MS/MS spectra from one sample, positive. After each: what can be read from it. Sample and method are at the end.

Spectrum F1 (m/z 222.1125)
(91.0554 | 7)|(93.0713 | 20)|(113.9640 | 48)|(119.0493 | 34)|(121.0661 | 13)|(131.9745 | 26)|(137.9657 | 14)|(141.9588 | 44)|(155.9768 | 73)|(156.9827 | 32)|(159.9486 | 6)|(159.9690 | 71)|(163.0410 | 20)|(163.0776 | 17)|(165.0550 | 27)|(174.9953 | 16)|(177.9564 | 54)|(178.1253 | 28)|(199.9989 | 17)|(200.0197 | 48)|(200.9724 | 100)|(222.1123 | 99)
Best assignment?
Ion formula C12H16NO3+; adduct and structure open. A better scan would help confirm this. Some main peaks are unassigned, so the spectrum may be mixed. It comes off at 1.6 min.

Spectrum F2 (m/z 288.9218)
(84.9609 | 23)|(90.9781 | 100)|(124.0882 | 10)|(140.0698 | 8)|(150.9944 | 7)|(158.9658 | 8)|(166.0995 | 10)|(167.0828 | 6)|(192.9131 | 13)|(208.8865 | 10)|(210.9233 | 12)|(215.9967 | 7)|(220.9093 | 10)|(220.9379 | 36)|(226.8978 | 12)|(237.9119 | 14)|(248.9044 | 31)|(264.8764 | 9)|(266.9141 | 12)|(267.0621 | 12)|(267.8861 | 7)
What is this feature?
Likely inorganic or metal-containing ion. Confidence 0.80. It comes off at 1.8 min.

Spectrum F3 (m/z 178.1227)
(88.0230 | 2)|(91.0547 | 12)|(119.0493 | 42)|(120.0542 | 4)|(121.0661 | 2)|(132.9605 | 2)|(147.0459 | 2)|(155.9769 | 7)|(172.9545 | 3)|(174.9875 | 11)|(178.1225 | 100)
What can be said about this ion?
Ion formula probably C11H16NO+. Confidence 0.87. It comes off at 1.7 min.
Peak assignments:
- 178.1225 = C11H16NO+ (precursor)
- 121.0661 = C8H9O+ loss of C3H7N
- 119.0493 = C8H7O+ loss of C3H9N
- 91.0547 = C7H7+ loss of C4H9NO

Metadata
Listed for the study as a whole: Homo sapiens, environmental samples
Mass spectrometer: Orbitrap (Q-Exactive)
Preparation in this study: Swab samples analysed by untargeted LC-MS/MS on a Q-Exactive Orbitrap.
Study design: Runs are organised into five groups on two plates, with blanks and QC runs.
Material: swab
